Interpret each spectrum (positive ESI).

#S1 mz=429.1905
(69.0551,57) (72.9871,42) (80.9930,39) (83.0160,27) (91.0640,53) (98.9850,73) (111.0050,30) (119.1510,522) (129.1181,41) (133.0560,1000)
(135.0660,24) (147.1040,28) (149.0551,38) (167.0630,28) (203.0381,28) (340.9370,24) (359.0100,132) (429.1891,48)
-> Best ion formula, uncertain: C24H29O7+. Another ion of the same compound would help confirm this. Some main peaks are unassigned, so the spectrum may be mixed. Observed at 10.7 min.

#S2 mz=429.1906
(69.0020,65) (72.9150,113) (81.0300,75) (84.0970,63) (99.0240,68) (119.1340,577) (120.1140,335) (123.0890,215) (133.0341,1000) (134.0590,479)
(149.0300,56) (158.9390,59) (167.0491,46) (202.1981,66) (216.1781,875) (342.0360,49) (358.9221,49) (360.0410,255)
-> Best ion formula, uncertain: C24H29O7+. Another ion of the same compound would help confirm this. Some main peaks are unassigned, so the spectrum may be mixed. Observed at 10.7 min.

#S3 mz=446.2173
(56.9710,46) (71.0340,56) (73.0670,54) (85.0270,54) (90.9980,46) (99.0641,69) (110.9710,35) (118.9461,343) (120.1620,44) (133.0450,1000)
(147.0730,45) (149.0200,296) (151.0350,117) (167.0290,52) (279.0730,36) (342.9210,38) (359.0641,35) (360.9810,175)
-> Best ion formula, uncertain: C24H32NO7+. A better scan would help confirm this. Some main peaks are unassigned, so the spectrum may be mixed. Observed at 10.7 min.

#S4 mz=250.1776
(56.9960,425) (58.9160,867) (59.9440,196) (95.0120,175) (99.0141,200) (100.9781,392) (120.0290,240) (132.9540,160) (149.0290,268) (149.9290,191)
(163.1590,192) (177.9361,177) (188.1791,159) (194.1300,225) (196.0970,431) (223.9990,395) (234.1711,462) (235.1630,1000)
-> The ion is C13H25NNaO2+. Another ion of the same compound would help confirm this. Some main peaks are unassigned, so the spectrum may be mixed. Observed at 10.7 min.

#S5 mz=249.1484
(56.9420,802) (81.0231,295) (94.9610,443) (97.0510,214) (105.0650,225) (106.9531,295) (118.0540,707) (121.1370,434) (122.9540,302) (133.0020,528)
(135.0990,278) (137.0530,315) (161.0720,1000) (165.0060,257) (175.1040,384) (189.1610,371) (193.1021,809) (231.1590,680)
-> No annotation. Observed at 10.6 min.

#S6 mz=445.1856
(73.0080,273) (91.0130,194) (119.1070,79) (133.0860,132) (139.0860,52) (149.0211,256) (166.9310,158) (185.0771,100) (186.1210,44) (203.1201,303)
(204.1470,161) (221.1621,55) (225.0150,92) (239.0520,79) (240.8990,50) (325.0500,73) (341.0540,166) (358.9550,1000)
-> Likely siloxane background ion. A better scan would help confirm this. Observed at 10.7 min.

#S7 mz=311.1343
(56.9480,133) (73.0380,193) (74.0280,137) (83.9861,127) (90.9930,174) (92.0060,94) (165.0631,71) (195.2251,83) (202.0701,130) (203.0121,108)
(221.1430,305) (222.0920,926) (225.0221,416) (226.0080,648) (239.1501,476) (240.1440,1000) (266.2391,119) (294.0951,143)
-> Likely siloxane background ion. A better scan would help confirm this. Observed at 10.7 min.

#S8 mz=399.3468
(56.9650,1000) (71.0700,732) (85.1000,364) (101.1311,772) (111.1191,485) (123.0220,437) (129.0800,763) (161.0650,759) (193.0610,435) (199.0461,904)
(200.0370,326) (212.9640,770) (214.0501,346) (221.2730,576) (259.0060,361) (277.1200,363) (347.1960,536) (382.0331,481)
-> Best ion formula, uncertain: C24H47O4+. Some main peaks are unassigned, so the spectrum may be mixed. Observed at 10.7 min.

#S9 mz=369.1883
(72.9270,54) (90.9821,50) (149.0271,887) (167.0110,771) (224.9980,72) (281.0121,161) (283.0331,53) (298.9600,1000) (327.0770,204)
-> Likely siloxane background ion. A better scan would help confirm this. Observed at 10.7 min.

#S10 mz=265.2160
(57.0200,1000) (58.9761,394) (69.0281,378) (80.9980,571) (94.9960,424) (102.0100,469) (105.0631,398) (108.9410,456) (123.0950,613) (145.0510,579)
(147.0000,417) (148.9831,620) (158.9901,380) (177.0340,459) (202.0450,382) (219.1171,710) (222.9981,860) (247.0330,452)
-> No confident match or formula. Observed at 10.7 min.

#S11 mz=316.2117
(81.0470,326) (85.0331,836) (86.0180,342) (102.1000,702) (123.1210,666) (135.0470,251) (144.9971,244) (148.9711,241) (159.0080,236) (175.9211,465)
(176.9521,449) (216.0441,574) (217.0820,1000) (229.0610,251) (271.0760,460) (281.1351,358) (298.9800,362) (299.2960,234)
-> Best ion formula, uncertain: C16H30NO5+. Some main peaks are unassigned, so the spectrum may be mixed. Observed at 10.6 min.

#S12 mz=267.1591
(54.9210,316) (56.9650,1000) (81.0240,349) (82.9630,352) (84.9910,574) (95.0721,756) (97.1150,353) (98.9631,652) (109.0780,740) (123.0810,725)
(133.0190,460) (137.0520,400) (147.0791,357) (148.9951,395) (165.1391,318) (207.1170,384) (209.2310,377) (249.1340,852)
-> Best ion formula, uncertain: C15H23O4+. Some main peaks are unassigned, so the spectrum may be mixed. Observed at 10.6 min.

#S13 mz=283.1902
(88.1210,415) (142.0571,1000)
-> Best ion formula, uncertain: C16H27O4+. Another ion of the same compound would help confirm this. Some main peaks are unassigned, so the spectrum may be mixed. Observed at 10.7 min.

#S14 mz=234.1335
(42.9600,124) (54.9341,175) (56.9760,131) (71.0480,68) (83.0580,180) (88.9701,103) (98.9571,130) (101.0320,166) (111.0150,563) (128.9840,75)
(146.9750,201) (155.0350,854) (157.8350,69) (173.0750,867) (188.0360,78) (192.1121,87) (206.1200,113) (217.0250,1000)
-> Best ion formula, uncertain: C10H20NO5+. Some main peaks are unassigned, so the spectrum may be mixed. Observed at 10.7 min.

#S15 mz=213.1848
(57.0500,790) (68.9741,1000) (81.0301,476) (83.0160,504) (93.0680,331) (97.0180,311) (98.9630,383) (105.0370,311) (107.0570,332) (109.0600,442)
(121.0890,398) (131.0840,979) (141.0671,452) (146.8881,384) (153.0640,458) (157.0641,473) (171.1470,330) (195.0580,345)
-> Best ion formula, uncertain: C13H25O2+. Some main peaks are unassigned, so the spectrum may be mixed. Observed at 10.7 min.

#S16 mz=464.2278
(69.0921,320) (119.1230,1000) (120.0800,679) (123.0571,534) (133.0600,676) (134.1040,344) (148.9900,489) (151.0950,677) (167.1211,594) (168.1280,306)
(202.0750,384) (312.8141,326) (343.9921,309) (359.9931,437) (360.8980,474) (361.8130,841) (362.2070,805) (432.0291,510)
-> Unassigned. Observed at 10.7 min.

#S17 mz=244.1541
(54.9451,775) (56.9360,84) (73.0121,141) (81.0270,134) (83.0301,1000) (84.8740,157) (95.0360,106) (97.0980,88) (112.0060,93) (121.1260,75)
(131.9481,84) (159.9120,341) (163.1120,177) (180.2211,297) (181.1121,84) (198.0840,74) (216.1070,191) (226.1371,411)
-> Best ion formula, uncertain: C12H22NO4+. A better scan would help confirm this. Some main peaks are unassigned, so the spectrum may be mixed. Observed at 10.7 min.

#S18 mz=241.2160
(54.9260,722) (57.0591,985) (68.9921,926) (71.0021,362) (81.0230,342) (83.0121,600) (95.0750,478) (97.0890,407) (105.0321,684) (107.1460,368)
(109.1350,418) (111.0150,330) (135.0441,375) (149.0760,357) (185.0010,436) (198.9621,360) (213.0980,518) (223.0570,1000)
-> Best ion formula, uncertain: C15H29O2+. Observed at 10.7 min.

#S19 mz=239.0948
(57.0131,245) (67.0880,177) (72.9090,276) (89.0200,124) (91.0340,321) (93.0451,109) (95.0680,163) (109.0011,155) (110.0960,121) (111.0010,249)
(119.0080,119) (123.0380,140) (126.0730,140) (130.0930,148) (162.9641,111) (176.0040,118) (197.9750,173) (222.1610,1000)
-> No annotation. Observed at 10.7 min.

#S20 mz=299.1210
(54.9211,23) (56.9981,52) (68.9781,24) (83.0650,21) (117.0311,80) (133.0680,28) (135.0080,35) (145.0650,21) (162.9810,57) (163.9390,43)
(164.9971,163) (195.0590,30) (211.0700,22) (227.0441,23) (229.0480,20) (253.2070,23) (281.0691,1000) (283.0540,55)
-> The ion is C17H19N2OS+. A better scan would help confirm this. Some main peaks are unassigned, so the spectrum may be mixed. Observed at 10.7 min.

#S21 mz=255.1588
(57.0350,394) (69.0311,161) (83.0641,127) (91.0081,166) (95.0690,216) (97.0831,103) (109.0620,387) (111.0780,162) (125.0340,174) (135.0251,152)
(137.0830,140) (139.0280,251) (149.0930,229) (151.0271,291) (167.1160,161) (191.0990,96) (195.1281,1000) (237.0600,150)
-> Unknown. Observed at 10.7 min.

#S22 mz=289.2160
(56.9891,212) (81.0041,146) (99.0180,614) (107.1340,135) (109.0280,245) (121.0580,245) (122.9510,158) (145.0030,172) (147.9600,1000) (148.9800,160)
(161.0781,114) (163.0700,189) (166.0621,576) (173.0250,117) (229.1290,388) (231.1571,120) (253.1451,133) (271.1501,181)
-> Best ion formula, uncertain: C19H29O2+. A better scan would help confirm this. Some main peaks are unassigned, so the spectrum may be mixed. Observed at 10.7 min.

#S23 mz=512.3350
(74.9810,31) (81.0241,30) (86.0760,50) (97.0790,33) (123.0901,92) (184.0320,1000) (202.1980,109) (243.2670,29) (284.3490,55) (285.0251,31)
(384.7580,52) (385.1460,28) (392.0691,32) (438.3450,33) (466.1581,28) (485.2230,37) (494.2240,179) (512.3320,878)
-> Best ion formula, uncertain: C24H51NO8P+. A better scan would help confirm this. Observed at 10.6 min.

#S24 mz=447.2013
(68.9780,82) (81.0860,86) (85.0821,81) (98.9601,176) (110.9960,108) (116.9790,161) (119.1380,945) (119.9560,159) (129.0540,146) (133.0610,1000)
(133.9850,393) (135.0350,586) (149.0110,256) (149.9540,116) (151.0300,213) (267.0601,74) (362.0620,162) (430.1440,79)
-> Best ion formula, uncertain: C24H31O8+. A better scan would help confirm this. Some main peaks are unassigned, so the spectrum may be mixed. Observed at 10.7 min.

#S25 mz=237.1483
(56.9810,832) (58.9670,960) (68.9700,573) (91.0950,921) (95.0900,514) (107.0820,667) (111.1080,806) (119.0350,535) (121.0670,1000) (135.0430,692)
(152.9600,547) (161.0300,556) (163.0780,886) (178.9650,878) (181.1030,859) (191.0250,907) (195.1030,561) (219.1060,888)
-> Best ion formula, uncertain: C14H21O3+. Some main peaks are unassigned, so the spectrum may be mixed. Observed at 10.6 min.

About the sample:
Species: Homo sapiens
MS platform: Orbitrap Eclipse
Study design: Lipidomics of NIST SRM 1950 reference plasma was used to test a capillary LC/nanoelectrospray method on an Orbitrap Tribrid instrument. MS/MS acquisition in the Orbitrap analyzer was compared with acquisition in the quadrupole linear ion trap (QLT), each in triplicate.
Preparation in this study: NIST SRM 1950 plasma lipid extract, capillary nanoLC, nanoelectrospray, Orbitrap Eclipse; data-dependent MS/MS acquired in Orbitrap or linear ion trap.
Method: MS/MS in quadrupole linear ion trap
Material: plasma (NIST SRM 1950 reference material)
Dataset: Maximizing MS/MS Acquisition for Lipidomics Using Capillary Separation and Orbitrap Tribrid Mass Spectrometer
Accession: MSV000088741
